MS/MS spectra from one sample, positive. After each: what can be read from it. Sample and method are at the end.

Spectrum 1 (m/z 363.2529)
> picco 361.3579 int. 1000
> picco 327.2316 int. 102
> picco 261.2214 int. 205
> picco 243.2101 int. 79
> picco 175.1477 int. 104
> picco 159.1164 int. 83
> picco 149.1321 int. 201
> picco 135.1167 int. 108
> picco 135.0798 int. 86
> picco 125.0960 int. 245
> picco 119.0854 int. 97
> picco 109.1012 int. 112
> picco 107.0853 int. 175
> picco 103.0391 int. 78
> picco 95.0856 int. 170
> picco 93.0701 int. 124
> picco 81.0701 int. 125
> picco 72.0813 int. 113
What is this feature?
The ion is C22H35O4+. (p = 0.97). Retention 544 s.
Peaks:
- 81.0701 C6H9+
- 93.0701 C7H9+
- 95.0856 C7H11+
- 103.0391 C4H7O3+
- 107.0853 C8H11+
- 109.1012 C8H13+
- 119.0854 C9H11+
- 125.0960 C8H13O+
- 135.0798 C9H11O+
- 135.1167 C10H15+
- 149.1321 C11H17+
- 159.1164 C12H15+
- 175.1477 C13H19+ (C9H16O4 lost)
- 243.2101 C18H27+ (C4H8O4 lost)
- 261.2214 C18H29O+ (C4H6O3 lost)
- 327.2316 C22H31O2+ (2 H2O lost)

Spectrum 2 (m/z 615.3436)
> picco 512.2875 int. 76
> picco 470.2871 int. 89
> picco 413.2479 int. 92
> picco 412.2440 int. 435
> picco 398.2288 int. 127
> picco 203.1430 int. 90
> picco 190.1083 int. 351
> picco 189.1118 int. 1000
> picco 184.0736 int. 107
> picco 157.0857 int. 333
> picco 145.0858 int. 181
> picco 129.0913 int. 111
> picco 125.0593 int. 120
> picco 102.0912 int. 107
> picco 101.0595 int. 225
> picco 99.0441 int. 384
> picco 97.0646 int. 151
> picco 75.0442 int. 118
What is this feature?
Low-mass fragments fit 157.0857 C8H13O3+, 145.0858 C7H13O3+, 129.0913 C7H13O2+, 99.0441 C5H7O2+, 75.0442 C3H7O2+. No formula scored well. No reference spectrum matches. Retention 537 s.

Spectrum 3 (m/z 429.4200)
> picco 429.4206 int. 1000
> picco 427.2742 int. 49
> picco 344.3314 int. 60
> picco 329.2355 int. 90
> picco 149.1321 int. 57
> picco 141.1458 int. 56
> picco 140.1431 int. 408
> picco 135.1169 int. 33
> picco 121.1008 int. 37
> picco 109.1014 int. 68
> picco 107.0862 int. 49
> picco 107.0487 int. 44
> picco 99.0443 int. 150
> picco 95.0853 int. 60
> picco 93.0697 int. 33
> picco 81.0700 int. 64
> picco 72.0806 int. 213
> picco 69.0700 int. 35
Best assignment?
Tentatively CC(C)=CCNCCCCN(CC=C(C)C)CC1C(C)=CCC2C(C)(C)CCCC12C or a related isomer (C29H52N2, [M+H]+). (p = 0.52). Retention 540 s.
Peaks:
- 69.0700 C5H9+
- 72.0806 C4H10N+
- 81.0700 C6H9+
- 93.0697 C7H9+
- 95.0853 C7H11+
- 107.0862 C8H11+
- 109.1014 C8H13+
- 121.1008 C9H13+
- 135.1169 C10H15+
- 140.1431 C9H18N+
- 149.1321 C11H17+
- 344.3314 C24H42N+ (C5H11N lost)
- 429.4206 C29H53N2+ precursor
Chance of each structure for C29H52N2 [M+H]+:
- CC(C)=CCNCCCCN(CC=C(C)C)CC1C(C)=CCC2C(C)(C)CCCC12C (41%)
- not listed (59%)

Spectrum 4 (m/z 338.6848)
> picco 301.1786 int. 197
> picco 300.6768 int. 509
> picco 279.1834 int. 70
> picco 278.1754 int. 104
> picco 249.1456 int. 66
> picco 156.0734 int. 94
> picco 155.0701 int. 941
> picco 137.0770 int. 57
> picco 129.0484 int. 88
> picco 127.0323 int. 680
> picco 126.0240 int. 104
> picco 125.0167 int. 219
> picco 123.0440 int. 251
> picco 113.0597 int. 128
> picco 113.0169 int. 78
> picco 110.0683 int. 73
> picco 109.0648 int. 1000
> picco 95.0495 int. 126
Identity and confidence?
Low-mass fragments fit 123.0440 C7H7O2+, 113.0597 C6H9O2+, 109.0648 C7H9O+, 95.0495 C6H7O+. No formula scored well. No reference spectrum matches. Retention 479 s.

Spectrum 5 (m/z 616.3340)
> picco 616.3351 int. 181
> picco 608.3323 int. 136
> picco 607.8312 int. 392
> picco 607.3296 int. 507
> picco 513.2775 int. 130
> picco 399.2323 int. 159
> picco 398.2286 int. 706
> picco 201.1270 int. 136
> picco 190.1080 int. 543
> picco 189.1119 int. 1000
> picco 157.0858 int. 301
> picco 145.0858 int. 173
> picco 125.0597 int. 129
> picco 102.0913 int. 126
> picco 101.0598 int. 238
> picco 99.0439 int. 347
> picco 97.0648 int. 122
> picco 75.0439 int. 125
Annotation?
Low-mass fragments fit 157.0858 C8H13O3+, 145.0858 C7H13O3+, 125.0597 C7H9O2+, 102.0913 C5H12NO+, 101.0598 C5H9O2+, 97.0648 C6H9O+, 75.0439 C3H7O2+. No formula scored well. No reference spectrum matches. Retention 528 s.

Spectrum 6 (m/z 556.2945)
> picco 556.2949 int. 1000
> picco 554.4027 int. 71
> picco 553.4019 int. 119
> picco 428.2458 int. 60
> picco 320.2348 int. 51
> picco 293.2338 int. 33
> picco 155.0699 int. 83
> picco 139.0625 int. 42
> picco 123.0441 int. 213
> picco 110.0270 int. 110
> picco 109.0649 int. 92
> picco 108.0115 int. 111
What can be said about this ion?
Low-mass fragments fit 123.0441 C7H7O2+, 109.0649 C7H9O+. No formula scored well. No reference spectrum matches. Retention 505 s.

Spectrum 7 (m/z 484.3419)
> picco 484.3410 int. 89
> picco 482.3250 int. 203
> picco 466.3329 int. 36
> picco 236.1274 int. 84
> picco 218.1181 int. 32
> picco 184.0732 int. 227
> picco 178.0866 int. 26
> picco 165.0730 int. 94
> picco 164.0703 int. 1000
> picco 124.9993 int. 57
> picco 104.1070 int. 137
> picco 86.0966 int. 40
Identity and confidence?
Low-mass fragments fit 104.1070 C5H14NO+. Tentative formulas, best first: C27H50NO4S+ (score 0.19, explains 94%). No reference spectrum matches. Retention 555 s.

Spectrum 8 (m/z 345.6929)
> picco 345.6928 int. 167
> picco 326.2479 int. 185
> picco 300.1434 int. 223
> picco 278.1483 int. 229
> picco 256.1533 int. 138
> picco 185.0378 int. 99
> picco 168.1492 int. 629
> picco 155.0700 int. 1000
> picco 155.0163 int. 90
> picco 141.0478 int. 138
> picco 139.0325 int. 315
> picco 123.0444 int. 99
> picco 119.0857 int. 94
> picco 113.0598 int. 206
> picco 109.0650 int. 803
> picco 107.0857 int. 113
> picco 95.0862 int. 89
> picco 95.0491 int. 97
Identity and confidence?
Low-mass fragments fit 123.0444 C7H7O2+, 119.0857 C9H11+, 113.0598 C6H9O2+, 109.0650 C7H9O+, 107.0857 C8H11+, 95.0862 C7H11+, 95.0491 C6H7O+. No formula scored well. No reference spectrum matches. Retention 486 s.

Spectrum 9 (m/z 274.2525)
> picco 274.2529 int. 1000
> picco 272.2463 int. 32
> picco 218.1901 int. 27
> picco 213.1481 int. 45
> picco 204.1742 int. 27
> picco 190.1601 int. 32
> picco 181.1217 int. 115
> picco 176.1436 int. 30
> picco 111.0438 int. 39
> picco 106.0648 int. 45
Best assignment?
C19H32N+; most likely C19H31N as [M+H]+. No structure assigned. Retention 523 s.

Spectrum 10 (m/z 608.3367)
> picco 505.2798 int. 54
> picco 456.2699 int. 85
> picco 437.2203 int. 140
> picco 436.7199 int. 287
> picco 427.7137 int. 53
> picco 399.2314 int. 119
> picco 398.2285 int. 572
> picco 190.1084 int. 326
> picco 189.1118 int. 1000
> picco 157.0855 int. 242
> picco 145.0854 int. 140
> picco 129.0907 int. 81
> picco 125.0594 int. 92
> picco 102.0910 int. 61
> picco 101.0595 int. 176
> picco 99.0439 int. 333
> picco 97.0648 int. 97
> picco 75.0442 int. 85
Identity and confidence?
Low-mass fragments fit 97.0648 C6H9O+, 75.0442 C3H7O2+. Tentative formulas, best first: C39H46NO5+ (score 0.08, explains 83%). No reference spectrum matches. Retention 546 s.

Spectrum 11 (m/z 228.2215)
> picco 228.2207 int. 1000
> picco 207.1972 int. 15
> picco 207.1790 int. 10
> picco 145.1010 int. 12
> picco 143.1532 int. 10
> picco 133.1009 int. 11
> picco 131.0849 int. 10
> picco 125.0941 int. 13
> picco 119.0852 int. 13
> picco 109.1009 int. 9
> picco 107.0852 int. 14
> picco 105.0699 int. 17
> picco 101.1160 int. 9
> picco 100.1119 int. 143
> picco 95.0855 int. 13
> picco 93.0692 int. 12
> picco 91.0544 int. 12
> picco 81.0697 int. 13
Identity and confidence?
No formula scored well. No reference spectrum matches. Retention 462 s.

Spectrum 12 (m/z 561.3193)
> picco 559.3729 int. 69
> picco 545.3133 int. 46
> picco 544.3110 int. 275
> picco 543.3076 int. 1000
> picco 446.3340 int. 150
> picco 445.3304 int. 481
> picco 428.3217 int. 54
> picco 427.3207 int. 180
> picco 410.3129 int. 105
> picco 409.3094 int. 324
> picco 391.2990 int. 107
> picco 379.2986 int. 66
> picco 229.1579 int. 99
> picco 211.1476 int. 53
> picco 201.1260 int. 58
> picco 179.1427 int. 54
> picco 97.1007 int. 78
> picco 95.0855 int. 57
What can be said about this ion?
Mass differences fit H2O to 543.3076. Low-mass fragments fit 97.1007 C7H13+, 95.0855 C7H11+. Tentative formulas, best first: C30H45N2O8+ (score 0.25, explains 85%); C33H46NaO6+ (score 0.11, explains 85%). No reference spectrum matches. Retention 462 s.

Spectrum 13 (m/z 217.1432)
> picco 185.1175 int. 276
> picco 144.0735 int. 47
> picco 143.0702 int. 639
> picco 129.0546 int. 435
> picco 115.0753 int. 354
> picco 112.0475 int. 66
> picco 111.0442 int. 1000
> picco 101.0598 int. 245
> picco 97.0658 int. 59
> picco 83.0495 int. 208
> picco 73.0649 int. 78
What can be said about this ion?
Tentatively 6-O-butyl 1-O-methyl hexanedioate, CCCCOC(=O)CCCCC(=O)OC (C11H20O4, [M+H]+). Class: Fatty Acyls. (p = 0.57). Retention 496 s.
Peaks:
- 73.0649 C4H9O+ (C7H12O3 lost)
- 83.0495 C5H7O+ (C6H14O3 lost)
- 101.0598 C5H9O2+ (C6H12O2 lost)
- 111.0442 C6H7O2+ (C5H14O2 lost)
- 115.0753 C6H11O2+ (C5H10O2 lost)
- 129.0546 C6H9O3+ (C5H12O lost)
- 143.0702 C7H11O3+ (C4H10O lost)
- 185.1175 C10H17O3+ (CH4O lost)
Chance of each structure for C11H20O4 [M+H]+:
- 6-O-butyl 1-O-methyl hexanedioate, CCCCOC(=O)CCCCC(=O)OC (57%)
- not listed (43%)

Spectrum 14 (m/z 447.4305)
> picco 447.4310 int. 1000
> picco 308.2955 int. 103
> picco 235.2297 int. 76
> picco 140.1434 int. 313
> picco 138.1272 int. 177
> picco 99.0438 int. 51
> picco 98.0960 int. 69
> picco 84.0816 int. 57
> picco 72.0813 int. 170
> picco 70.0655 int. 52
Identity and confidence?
Tentative formulas, best first: C29H55N2O+ (score 0.88, explains 84%). The first would be C29H54N2O as [M+H]+. Under C29H55N2O+: fragment formulas: 308.2955 C20H38NO+, 140.1434 C9H18N+, 138.1272 C9H16N+, 98.0960 C6H12N+, 72.0813 C4H10N+, 70.0655 C4H8N+. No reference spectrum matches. Retention 455 s.

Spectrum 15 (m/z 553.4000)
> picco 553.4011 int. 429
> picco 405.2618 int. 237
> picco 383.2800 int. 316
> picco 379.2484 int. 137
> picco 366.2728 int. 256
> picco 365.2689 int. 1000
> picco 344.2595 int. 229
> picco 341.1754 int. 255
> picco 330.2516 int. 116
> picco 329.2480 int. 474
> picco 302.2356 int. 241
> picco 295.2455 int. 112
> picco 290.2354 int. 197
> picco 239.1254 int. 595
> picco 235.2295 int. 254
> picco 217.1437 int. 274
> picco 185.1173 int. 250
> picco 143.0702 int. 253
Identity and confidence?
Tentative composition C34H53N2O4+. This scan alone may not settle the call. (p = 0.70). Retention 495 s.
Peaks:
- 143.0702 C7H11O3+
- 185.1173 C10H17O3+
- 217.1437 C11H21O4+
- 239.1254 C13H19O4+
- 290.2354 C18H30N2O+•
- 302.2356 C19H30N2O+•
- 329.2480 C22H33O2+
- 341.1754 C21H25O4+
- 365.2689 C22H37O4+ (C12H16N2 lost)
- 379.2484 C25H33NO2+•
- 383.2800 C25H37NO2+•
- 553.4011 C34H53N2O4+ precursor
Chance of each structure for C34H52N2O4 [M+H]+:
- CCCCCCOc1ccc(C(CCCCCCCCC(=NO)c2ccc(OCCCCCC)cc2)=NO)cc1 (21%)
- not listed (79%)

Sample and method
Organism or sample type: Discodermia (sponge)
Setting: Solomon Islands
Extract: dichloromethane-methanol (1:1)
Method: C18 reversed phase, positive ESI, Bruker ImpactII Qq-TOF
Material: frozen sponge tissue
Data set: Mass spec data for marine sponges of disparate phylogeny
Tags: Marine sponge, Natural products
MassIVE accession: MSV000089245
